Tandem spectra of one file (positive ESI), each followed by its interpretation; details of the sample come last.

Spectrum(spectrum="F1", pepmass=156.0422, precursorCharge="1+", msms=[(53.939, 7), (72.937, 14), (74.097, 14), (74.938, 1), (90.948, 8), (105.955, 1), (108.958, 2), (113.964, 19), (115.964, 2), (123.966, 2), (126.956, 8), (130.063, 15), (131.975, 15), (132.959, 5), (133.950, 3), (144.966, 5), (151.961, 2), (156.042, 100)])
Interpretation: Reads as inorganic or metal-containing ion. This scan alone may not settle the call. RT 0.0 min.

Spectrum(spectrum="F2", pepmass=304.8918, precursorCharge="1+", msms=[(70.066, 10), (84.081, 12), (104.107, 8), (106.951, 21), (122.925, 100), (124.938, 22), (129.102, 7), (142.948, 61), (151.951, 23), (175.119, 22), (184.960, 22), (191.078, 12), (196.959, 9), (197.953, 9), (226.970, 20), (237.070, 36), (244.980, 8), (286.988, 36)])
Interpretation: Reads as inorganic or metal-containing ion. This scan alone may not settle the call. RT 0.2 min.

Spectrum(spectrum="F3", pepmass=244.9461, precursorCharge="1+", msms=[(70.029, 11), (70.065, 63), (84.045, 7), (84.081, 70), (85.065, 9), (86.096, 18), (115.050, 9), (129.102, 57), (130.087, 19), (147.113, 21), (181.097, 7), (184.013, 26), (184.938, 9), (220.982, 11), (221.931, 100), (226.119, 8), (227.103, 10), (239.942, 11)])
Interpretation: Reads as inorganic or metal-containing ion. This scan alone may not settle the call. RT 0.2 min.

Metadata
Species: Mus musculus
Acquired on: Q Exactive
Sample metadata: method: reverse phase C18, positive ESI, Q Exactive; extract: methanol-water (1:1); material: colon
Title: ABX 3D Mouse Plates 1-16
